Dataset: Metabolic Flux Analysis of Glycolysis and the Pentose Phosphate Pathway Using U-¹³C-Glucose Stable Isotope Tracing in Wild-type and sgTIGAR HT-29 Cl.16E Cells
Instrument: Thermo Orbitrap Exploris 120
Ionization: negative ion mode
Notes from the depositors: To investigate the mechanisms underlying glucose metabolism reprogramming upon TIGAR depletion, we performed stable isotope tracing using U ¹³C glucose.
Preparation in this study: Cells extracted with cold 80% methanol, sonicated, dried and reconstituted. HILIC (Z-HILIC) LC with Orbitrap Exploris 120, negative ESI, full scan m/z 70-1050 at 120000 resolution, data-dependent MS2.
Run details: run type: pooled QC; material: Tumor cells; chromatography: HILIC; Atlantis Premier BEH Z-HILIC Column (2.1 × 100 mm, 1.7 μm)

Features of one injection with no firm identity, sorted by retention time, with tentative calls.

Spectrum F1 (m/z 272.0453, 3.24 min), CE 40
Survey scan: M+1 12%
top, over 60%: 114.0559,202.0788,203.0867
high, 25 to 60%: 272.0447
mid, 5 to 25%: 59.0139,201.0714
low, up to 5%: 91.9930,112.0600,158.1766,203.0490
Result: Low-mass fragments fit 114.0559 C5H8NO2-, 59.0139 C2H3O2-.

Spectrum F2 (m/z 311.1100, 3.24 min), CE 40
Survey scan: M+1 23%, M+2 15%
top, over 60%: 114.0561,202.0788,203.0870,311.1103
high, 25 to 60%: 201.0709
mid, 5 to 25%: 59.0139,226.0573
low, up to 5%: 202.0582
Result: Low-mass fragments fit 114.0561 C5H8NO2-, 59.0139 C2H3O2-.

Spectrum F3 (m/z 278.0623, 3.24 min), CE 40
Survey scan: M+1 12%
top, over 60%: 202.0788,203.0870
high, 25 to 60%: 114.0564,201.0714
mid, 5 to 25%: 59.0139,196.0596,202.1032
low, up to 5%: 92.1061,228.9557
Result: Low-mass fragments fit 59.0139 C2H3O2-.
